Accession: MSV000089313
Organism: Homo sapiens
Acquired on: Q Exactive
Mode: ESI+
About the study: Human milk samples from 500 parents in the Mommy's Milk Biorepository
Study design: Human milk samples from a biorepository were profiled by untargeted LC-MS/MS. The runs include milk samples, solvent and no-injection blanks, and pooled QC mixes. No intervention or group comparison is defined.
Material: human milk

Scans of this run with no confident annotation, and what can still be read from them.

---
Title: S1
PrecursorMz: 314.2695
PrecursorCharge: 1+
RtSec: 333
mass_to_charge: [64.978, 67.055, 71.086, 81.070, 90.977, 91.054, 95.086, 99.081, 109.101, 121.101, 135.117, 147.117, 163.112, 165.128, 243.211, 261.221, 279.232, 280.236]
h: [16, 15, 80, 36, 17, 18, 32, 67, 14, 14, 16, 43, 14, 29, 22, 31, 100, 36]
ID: Mass differences fit H2O + NH3 to 279.232. Main product ions: 279.232 C18H31O2+, 71.086 C5H11+. Likely formula C18H32O3 ([M+NH4]+, ion C18H36NO3+). Likely class: Fatty Acyls. Estimated probability 0.95.

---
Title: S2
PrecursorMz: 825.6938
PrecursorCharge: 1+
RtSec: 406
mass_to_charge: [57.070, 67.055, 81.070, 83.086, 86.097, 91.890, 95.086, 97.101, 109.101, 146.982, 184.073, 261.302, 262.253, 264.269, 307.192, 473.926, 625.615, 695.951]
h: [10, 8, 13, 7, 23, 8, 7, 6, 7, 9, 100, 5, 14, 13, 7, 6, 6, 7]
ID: Small ions: 109.101 C8H13+, 86.097 C5H12N+, 81.070 C6H9+, 67.055 C5H7+, 57.070 C4H9+.

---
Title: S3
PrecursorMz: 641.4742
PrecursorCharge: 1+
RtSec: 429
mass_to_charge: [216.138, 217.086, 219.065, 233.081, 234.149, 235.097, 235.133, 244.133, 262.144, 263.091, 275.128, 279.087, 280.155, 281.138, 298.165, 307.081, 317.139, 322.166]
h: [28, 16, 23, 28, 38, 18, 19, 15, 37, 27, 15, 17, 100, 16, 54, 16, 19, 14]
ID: Formula candidates: C35H65N2O8+ (score 0.76, explains 96%). If C35H65N2O8+: fragments: 298.165 C15H24NO5+, 280.155 C15H22NO4+, 262.144 C15H20NO3+, 234.149 C14H20NO2+, 233.081 C13H13O4+, 216.138 C14H18NO+.

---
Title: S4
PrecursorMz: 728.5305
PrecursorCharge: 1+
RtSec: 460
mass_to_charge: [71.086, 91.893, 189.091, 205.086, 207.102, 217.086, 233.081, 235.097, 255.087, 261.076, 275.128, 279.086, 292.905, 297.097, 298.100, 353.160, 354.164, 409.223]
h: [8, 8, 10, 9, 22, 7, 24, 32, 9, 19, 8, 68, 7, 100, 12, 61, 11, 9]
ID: Small ions: 71.086 C5H11+.
